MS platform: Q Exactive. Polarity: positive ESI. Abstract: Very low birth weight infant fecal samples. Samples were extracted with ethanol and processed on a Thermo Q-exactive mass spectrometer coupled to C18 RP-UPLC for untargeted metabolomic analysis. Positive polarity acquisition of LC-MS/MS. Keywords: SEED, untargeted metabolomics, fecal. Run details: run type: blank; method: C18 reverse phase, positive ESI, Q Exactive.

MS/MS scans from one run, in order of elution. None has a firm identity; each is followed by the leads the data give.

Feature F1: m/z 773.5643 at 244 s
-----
Masse 59.0496 Int. 100 C3H7O+
Masse 117.0910 Int. 39 C6H13O2+
Masse 175.1328 Int. 11 C9H19O3+
Masse 57.0340 Int. 5 C3H5O+
Masse 115.0751 Int. 3
Masse 568.6203 Int. 2
Masse 80.9487 Int. 2
-----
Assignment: [M+H]+ of C39H80O14, probably CC(O)COC(C)COC(C)COC(C)COC(C)COC(C)COC(C)COC(C)COC(C)COC(C)COC(C)COC(C)COC(C)CO. (p = 0.77).
Possible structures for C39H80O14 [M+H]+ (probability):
  CC(O)COC(C)COC(C)COC(C)COC(C)COC(C)COC(C)COC(C)COC(C)COC(C)COC(C)COC(C)COC(C)CO, p=77%
  other, p=23%

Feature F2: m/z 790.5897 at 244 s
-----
Masse 59.0496 Int. 100 C3H7O+
Masse 117.0910 Int. 38 C6H13O2+
Masse 175.1330 Int. 14 C9H19O3+
Masse 57.0340 Int. 9 C3H5O+
Masse 115.0754 Int. 6 C6H11O2+
Masse 233.1750 Int. 5 C12H25O4+
Masse 60.0531 Int. 3
Masse 447.3472 Int. 3
Masse 99.0804 Int. 3
-----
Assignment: [M+NH4]+ of C39H80O14, probably CC(O)COC(C)COC(C)COC(C)COC(C)COC(C)COC(C)COC(C)COC(C)COC(C)COC(C)COC(C)COC(C)CO. (p = 0.77).
Possible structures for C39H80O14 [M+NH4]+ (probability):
  CC(O)COC(C)COC(C)COC(C)COC(C)COC(C)COC(C)COC(C)COC(C)COC(C)COC(C)COC(C)COC(C)CO, p=77%
  other, p=23%

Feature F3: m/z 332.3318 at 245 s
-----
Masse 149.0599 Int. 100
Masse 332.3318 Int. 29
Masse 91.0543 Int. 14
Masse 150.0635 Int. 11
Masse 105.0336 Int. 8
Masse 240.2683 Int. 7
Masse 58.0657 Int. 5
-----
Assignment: Ion formula C23H42N+; adduct and structure open. Some main peaks are unassigned, so the spectrum may be mixed.

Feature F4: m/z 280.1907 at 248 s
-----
Masse 280.1905 Int. 100 C16H26NO3+ (precursor)
Masse 224.1283 Int. 29 C12H18NO3+ (C4H8 lost)
Masse 225.1318 Int. 4
Masse 223.0755 Int. 3
Masse 80.9481 Int. 3
Masse 149.0235 Int. 2 C8H5O3+
Masse 167.0856 Int. 2 C13H11+
Masse 82.9451 Int. 2
Masse 251.0699 Int. 1
Masse 195.0813 Int. 1
-----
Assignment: Tentative composition C16H26NO3+. (p = 0.51)

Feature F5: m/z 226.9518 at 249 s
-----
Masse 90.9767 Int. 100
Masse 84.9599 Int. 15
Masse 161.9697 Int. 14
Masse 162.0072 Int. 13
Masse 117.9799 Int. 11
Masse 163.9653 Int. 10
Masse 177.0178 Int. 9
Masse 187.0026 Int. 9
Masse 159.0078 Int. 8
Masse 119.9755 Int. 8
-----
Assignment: Reads as inorganic or metal-containing ion. (p = 0.80)

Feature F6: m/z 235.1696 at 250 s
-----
Masse 235.1694 Int. 100 C15H23O2+ (precursor)
Masse 179.1067 Int. 22 C11H15O2+ (*c1cc(C=O)cc(C(C)(C)C)c1O)
Masse 57.0704 Int. 17 C4H9+ (*C(C)(C)C)
Masse 180.1097 Int. 2
Masse 152.9472 Int. 1
Masse 170.9585 Int. 1
Masse 58.0737 Int. 1
Masse 123.0438 Int. 1 C7H7O2+
-----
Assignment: [M+H]+ of C15H22O2, probably 3,5-Ditert-butyl-4-hydroxybenzaldehyde, CC(C)(C)c1cc(C=O)cc(C(C)(C)C)c1O. (p = 0.88).
Possible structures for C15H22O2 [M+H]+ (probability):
  3,5-Ditert-butyl-4-hydroxybenzaldehyde, CC(C)(C)c1cc(C=O)cc(C(C)(C)C)c1O, p=88%
  3,5-Di-tert-butylsalicylaldehyde, CC(C)(C)c1cc(C=O)c(O)c(C(C)(C)C)c1, p=6%
  other, p=6%

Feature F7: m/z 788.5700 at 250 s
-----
Masse 59.0497 Int. 100 C3H7O+
Masse 115.0755 Int. 33 C6H11O2+
Masse 117.0911 Int. 31 C6H13O2+
Masse 57.0340 Int. 11 C3H5O+
Masse 175.1336 Int. 6 C9H19O3+
Masse 97.0650 Int. 5 C6H9O+
Masse 184.0737 Int. 5
Masse 426.2712 Int. 4
Masse 447.3443 Int. 3
Masse 103.9548 Int. 3
-----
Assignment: Tentative composition C39H82NO14+. (p = 0.66)

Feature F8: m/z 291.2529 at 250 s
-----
Masse 89.0599 Int. 100
Masse 57.0704 Int. 41 C4H9+
Masse 71.0859 Int. 40 C5H11+
Masse 85.1014 Int. 33 C6H13+
Masse 151.0961 Int. 23 C6H15O4+
Masse 80.9481 Int. 14
Masse 133.0858 Int. 12
Masse 249.1851 Int. 10
Masse 162.9973 Int. 7
Masse 95.0857 Int. 7 C7H11+
-----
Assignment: Likely 2-[2-(2-decoxyethoxy)ethoxy]ethanol, CCCCCCCCCCOCCOCCOCCO or a close isomer (C16H34O4, [M+H]+). (p = 0.73).
Possible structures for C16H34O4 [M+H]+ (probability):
  2-[2-(2-decoxyethoxy)ethoxy]ethanol, CCCCCCCCCCOCCOCCOCCO, p=73%
  other, p=27%

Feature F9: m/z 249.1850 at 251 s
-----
Masse 249.1848 Int. 100 C16H25O2+ (precursor)
Masse 193.1223 Int. 57 C12H17O2+ (*c1cc(C(C)=O)cc(C(C)(C)C)c1O)
Masse 124.0869 Int. 15
Masse 57.0704 Int. 15 C4H9+ (*C(C)(C)C)
Masse 125.0909 Int. 9
Masse 194.1255 Int. 9
Masse 137.0598 Int. 6 C8H9O2+
Masse 81.0704 Int. 2
Masse 190.0976 Int. 1
Masse 161.0962 Int. 1
-----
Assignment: [M+H]+ of C16H24O2, probably 3',5'-Bis(tert-butyl)-4'-hydroxyacetophenone, CC(=O)c1cc(C(C)(C)C)c(O)c(C(C)(C)C)c1. (p = 0.71).
Possible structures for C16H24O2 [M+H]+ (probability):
  3',5'-Bis(tert-butyl)-4'-hydroxyacetophenone, CC(=O)c1cc(C(C)(C)C)c(O)c(C(C)(C)C)c1, p=71%
  methyl 3,5-ditert-butylbenzoate, COC(=O)c1cc(C(C)(C)C)cc(C(C)(C)C)c1, p=6%
  3,5-ditert-butyl-2-methoxybenzaldehyde, COc1c(C=O)cc(C(C)(C)C)cc1C(C)(C)C, p=4%
  other, p=19%

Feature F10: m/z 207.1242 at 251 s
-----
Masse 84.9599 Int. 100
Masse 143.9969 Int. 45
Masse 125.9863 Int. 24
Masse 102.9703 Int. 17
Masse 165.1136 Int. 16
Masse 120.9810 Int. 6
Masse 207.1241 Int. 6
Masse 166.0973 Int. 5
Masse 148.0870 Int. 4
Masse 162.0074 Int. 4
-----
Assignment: Ion formula C10H15N4O+; adduct and structure open. Another ion of the same compound would help confirm this. Some main peaks are unassigned, so the spectrum may be mixed.

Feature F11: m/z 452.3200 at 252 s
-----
Masse 163.1326 Int. 100 C8H19O3+
Masse 89.0598 Int. 98 C4H9O2+
Masse 155.0702 Int. 88 C8H11O3+
Masse 145.1222 Int. 78 C8H17O2+
Masse 317.1974 Int. 44
Masse 217.1079 Int. 23 C10H17O5+
Masse 255.1592 Int. 14
Masse 111.0441 Int. 13 C6H7O2+
Masse 107.0705 Int. 12 C4H11O3+
Masse 273.1702 Int. 11
-----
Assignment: [M+NH4]+ of C22H42O8; best candidate, uncertain: Bis[2-(2-butoxyethoxy)ethyl] hexandioate, CCCCOCCOCCOC(=O)CCCCC(=O)OCCOCCOCCCC. (p = 0.70).
Possible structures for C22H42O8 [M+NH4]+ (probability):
  Bis[2-(2-butoxyethoxy)ethyl] hexandioate, CCCCOCCOCCOC(=O)CCCCC(=O)OCCOCCOCCCC, p=70%
  bis[2-(2-butoxyethoxy)ethyl] 2-propylpropanedioate, CCCCOCCOCCOC(=O)C(CCC)C(=O)OCCOCCOCCCC, p=3%
  other, p=27%

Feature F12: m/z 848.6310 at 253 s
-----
Masse 59.0497 Int. 100 C3H7O+
Masse 117.0911 Int. 36 C6H13O2+
Masse 175.1330 Int. 15 C9H19O3+
Masse 57.0341 Int. 7 C3H5O+
Masse 115.0755 Int. 5 C6H11O2+
Masse 233.1752 Int. 4 C12H25O4+
Masse 118.0949 Int. 2
-----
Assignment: [M+NH4]+ of C42H86O15, probably CC(O)COC(C)COC(C)COC(C)COC(C)COC(C)COC(C)COC(C)COC(C)COC(C)COC(C)COC(C)COC(C)COC(C)CO. (p = 0.78).
Possible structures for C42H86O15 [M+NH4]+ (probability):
  CC(O)COC(C)COC(C)COC(C)COC(C)COC(C)COC(C)COC(C)COC(C)COC(C)COC(C)COC(C)COC(C)COC(C)CO, p=78%
  other, p=22%

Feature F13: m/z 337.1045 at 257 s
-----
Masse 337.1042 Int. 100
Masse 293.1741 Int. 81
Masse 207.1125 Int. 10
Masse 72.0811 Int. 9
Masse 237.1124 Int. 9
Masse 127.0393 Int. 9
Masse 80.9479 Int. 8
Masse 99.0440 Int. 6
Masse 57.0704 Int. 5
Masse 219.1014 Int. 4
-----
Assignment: Tentative composition C18H18NaO5+. A better scan would help confirm this.

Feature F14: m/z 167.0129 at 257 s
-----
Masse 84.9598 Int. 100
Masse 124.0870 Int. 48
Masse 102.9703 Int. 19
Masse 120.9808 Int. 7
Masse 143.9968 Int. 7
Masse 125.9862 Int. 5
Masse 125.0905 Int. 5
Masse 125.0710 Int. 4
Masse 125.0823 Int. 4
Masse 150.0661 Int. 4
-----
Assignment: Probably not a sample metabolite as such: calcium adduct ion, CaC5H7N2O2+. (p = 0.89)

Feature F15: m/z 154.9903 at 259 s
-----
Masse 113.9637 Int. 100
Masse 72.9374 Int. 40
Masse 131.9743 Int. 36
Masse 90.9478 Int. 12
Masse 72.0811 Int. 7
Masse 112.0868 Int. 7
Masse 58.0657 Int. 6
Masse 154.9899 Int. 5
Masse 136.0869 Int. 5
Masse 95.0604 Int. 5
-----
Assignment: Reads as inorganic or metal-containing ion. (p = 0.80)

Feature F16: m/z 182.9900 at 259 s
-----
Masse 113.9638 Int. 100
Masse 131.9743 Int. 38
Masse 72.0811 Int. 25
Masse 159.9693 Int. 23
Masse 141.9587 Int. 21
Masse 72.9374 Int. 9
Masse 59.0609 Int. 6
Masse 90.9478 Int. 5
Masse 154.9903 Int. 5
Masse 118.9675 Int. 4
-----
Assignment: Reads as inorganic or metal-containing ion. A better scan would help confirm this. (p = 0.78)

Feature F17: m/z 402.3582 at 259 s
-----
Masse 283.2630 Int. 100 C18H35O2+
Masse 402.3574 Int. 23 C23H48NO4+ (precursor)
Masse 284.2651 Int. 16
Masse 59.0609 Int. 14
Masse 57.0704 Int. 4
Masse 128.9538 Int. 3
Masse 290.3286 Int. 3
Masse 64.9780 Int. 2
Masse 80.9480 Int. 2
Masse 90.9770 Int. 2
-----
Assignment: Tentative composition C23H48NO4+. A better scan would help confirm this. (p = 0.75).
Possible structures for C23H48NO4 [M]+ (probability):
  2-hexadecanoyloxyethyl-bis(2-hydroxyethyl)-methylazanium, CCCCCCCCCCCCCCCC(=O)OCC[N+](C)(CCO)CCO, p=21%
  other, p=79%

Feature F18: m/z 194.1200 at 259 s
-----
Masse 194.1171 Int. 100 C11H16NO2+ (precursor)
Masse 135.0441 Int. 50 C8H7O2+ (C3H9N lost)
Masse 89.0598 Int. 46
Masse 167.0706 Int. 21
Masse 58.0656 Int. 18 C3H8N+
Masse 133.0859 Int. 11
Masse 177.1636 Int. 10
Masse 149.0594 Int. 9 C9H9O2+ (C2H7N lost)
Masse 95.0490 Int. 8 C6H7O+ (C5H9NO lost)
Masse 136.0865 Int. 8
-----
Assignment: Ion C11H16NO2+, likely [M+H]+ of C11H15NO2; structure open. (p = 0.83)

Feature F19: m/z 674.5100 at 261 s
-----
Masse 89.0598 Int. 100 C4H9O2+
Masse 133.0859 Int. 50 C6H13O3+
Masse 87.0443 Int. 39 C4H7O2+
Masse 57.0703 Int. 24 C4H9+
Masse 85.1013 Int. 19 C6H13+
Masse 71.0858 Int. 14 C5H11+
Masse 177.1124 Int. 6 C8H17O4+
Masse 59.0497 Int. 6 C3H7O+
Masse 117.0911 Int. 5 C6H13O2+
Masse 73.0653 Int. 3
-----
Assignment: Tentatively CCCCCCCCCCCOCCOCCOCCOCCOCCOCCOCCOCCOCCOCCOCCO or a related isomer (C33H68O12, [M+NH4]+). (p = 0.65).
Possible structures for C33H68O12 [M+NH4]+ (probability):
  CCCCCCCCCCCOCCOCCOCCOCCOCCOCCOCCOCCOCCOCCOCCO, p=65%
  other, p=35%

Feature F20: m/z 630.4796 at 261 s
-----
Masse 89.0598 Int. 100 C4H9O2+
Masse 133.0859 Int. 62 C6H13O3+
Masse 71.0859 Int. 19 C5H11+
Masse 57.0704 Int. 18 C4H9+
Masse 177.1122 Int. 17 C8H17O4+
Masse 85.1014 Int. 17 C6H13+
Masse 117.0911 Int. 7 C6H13O2+
Masse 73.0652 Int. 4 C4H9O+
Masse 87.0443 Int. 4
Masse 447.3465 Int. 3
-----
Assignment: Tentatively CCCCCCCCCCCOCCOCCOCCOCCOCCOCCOCCOCCOCCOCCO or a related isomer (C31H64O11, [M+NH4]+). (p = 0.61).
Possible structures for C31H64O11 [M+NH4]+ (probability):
  CCCCCCCCCCCOCCOCCOCCOCCOCCOCCOCCOCCOCCOCCO, p=61%
  other, p=39%

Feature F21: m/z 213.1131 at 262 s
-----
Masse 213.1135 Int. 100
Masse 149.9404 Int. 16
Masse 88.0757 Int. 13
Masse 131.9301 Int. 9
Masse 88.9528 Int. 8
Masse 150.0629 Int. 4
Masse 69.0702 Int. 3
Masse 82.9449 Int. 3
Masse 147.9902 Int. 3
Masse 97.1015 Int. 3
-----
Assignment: Small ions: 97.1015 C7H13+, 88.0757 C4H10NO+, 69.0702 C5H9+. No confident formula. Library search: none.

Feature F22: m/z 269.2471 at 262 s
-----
Masse 109.1012 Int. 100 C8H13+
Masse 69.0702 Int. 78 C5H9+
Masse 123.1169 Int. 74 C9H15+
Masse 83.0856 Int. 46 C6H11+
Masse 137.1325 Int. 45 C10H17+
Masse 95.0855 Int. 44 C7H11+
Masse 90.9767 Int. 43
Masse 80.9480 Int. 36
Masse 191.1794 Int. 34 C14H23+ (C3H10O2 lost)
Masse 135.1168 Int. 33 C10H15+
-----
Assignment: Ion C17H33O2+, likely [M+H]+ of C17H32O2; structure open. (p = 0.84).
Possible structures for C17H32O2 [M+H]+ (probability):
  CC(O)CC1C(C)(O)CCC2C(C)(C)CCCC21C, p=16%
  other, p=84%

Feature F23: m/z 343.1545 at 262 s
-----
Masse 163.0753 Int. 100 C10H11O2+
Masse 105.0336 Int. 64 C7H5O+
Masse 153.0547 Int. 58 C8H9O3+
Masse 89.0598 Int. 11
Masse 164.0787 Int. 10
Masse 133.0861 Int. 8
Masse 80.9481 Int. 6
Masse 90.9767 Int. 4
Masse 154.0584 Int. 4
Masse 106.0369 Int. 3
-----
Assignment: [M+H]+ of C20H22O5; best candidate, uncertain: Di(propylene glycol) dibenzoate, CC(COCC(C)OC(=O)c1ccccc1)OC(=O)c1ccccc1. (p = 0.58).
Possible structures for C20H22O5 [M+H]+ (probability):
  Di(propylene glycol) dibenzoate, CC(COCC(C)OC(=O)c1ccccc1)OC(=O)c1ccccc1, p=58%
  2-(2-benzoyloxypropoxy)propyl benzoate, CC(COC(=O)c1ccccc1)OCC(C)OC(=O)c1ccccc1, p=11%
  3-(3-benzoyloxypropoxy)propyl benzoate, O=C(OCCCOCCCOC(=O)c1ccccc1)c1ccccc1, p=10%
  2-(1-benzoyloxypropan-2-yloxy)propyl benzoate, CC(COC(=O)c1ccccc1)OC(C)COC(=O)c1ccccc1, p=9%
  other, p=12%

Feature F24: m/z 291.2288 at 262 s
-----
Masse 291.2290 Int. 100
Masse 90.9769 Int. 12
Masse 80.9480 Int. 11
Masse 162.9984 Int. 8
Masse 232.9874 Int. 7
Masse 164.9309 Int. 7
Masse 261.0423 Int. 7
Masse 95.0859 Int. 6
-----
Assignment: Ion formula C17H32NaO2+; adduct and structure open. Another ion of the same compound would help confirm this.

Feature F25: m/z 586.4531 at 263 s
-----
Masse 89.0598 Int. 100 C4H9O2+
Masse 133.0861 Int. 44 C6H13O3+
Masse 85.1013 Int. 21 C6H13+
Masse 57.0704 Int. 17 C4H9+
Masse 71.0859 Int. 15 C5H11+
Masse 177.1126 Int. 13 C8H17O4+
Masse 73.0650 Int. 5 C4H9O+
Masse 87.0442 Int. 5 C4H7O2+
Masse 90.0634 Int. 3
Masse 117.0915 Int. 3
-----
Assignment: Tentatively CCCCCCCCCCCOCCOCCOCCOCCOCCOCCOCCOCCOCCO or a related isomer (C29H60O10, [M+NH4]+). (p = 0.61).
Possible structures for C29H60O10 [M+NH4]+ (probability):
  CCCCCCCCCCCOCCOCCOCCOCCOCCOCCOCCOCCOCCO, p=61%
  other, p=39%

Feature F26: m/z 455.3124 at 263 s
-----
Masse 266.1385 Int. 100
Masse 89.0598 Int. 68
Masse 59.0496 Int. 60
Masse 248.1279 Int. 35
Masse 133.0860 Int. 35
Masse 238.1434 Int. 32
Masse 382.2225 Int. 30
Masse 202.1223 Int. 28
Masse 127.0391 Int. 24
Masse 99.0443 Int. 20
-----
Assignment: Formula candidates: C24H43N2O6+, score 0.53. If C24H43N2O6+: fragments: 382.2225 C20H32NO6+, 266.1385 C14H20NO4+, 248.1279 C14H18NO3+, 238.1434 C13H20NO3+, 202.1223 C13H16NO+, 127.0391 C6H7O3+, 99.0443 C5H7O2+, 59.0496 C3H7O+. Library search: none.

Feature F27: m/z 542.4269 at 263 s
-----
Masse 89.0598 Int. 100 C4H9O2+
Masse 133.0859 Int. 52 C6H13O3+
Masse 57.0704 Int. 21 C4H9+
Masse 71.0859 Int. 19 C5H11+
Masse 85.1014 Int. 17 C6H13+
Masse 177.1123 Int. 16 C8H17O4+
Masse 371.2284 Int. 7 C16H35O9+
Masse 243.2315 Int. 6 C15H31O2+
Masse 87.0441 Int. 6 C4H7O2+
Masse 525.3981 Int. 5 C27H57O9+ (NH3 lost)
-----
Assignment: Tentatively CCCCCCCCCCCOCCOCCOCCOCCOCCOCCOCCOCCO or a related isomer (C27H56O9, [M+NH4]+). Likely class: Organooxygen compounds. (p = 0.61).
Possible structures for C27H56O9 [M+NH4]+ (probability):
  CCCCCCCCCCCOCCOCCOCCOCCOCCOCCOCCOCCO, p=61%
  other, p=39%

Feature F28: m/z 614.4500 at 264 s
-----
Masse 227.2006 Int. 100 C14H27O2+
Masse 87.0443 Int. 17 C4H7O2+
Masse 89.0599 Int. 15 C4H9O2+
Masse 228.2046 Int. 13
Masse 90.9768 Int. 4
Masse 133.0858 Int. 3
Masse 361.1826 Int. 3
Masse 324.1819 Int. 3
Masse 57.0703 Int. 3
Masse 59.0498 Int. 3
-----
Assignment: Tentatively CCCCCCCCCCCC(=O)OCCOCCOCCOCCOCCOCCOCCOCCOCCO or a related isomer (C30H60O11, [M+NH4]+). (p = 0.60).
Possible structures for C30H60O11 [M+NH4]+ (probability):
  CCCCCCCCCCCC(=O)OCCOCCOCCOCCOCCOCCOCCOCCOCCO, p=60%
  other, p=40%

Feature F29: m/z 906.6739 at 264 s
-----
Masse 59.0496 Int. 100 C3H7O+
Masse 117.0911 Int. 36 C6H13O2+
Masse 175.1332 Int. 15 C9H19O3+
Masse 57.0340 Int. 12 C3H5O+
Masse 115.0755 Int. 6 C6H11O2+
Masse 233.1744 Int. 6 C12H25O4+
Masse 101.0963 Int. 3
Masse 99.0807 Int. 2
Masse 87.0440 Int. 2
-----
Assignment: [M+NH4]+ of C45H92O16, probably CC(O)COC(C)COC(C)COC(C)COC(C)COC(C)COC(C)COC(C)COC(C)COC(C)COC(C)COC(C)COC(C)COC(C)COC(C)CO. Likely class: Organooxygen compounds. (p = 0.78).
Possible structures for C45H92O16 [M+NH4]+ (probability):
  CC(O)COC(C)COC(C)COC(C)COC(C)COC(C)COC(C)COC(C)COC(C)COC(C)COC(C)COC(C)COC(C)COC(C)COC(C)CO, p=78%
  other, p=22%

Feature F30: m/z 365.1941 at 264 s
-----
Masse 89.0598 Int. 100 C4H9O2+
Masse 195.1227 Int. 100 C8H19O5+
Masse 365.1937 Int. 90 C18H30NaO6+ (precursor)
Masse 133.0857 Int. 53 C6H13O3+
Masse 153.0544 Int. 27 C8H9O3+
Masse 57.0704 Int. 25 C4H9+
Masse 71.0860 Int. 21 C5H11+
Masse 85.1013 Int. 19 C6H13+
Masse 90.9767 Int. 17
Masse 349.2951 Int. 16
-----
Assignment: Ion C18H30NaO6+, likely [M+Na]+ of C18H30O6; structure open. Another ion of the same compound would help confirm this. (p = 0.89)
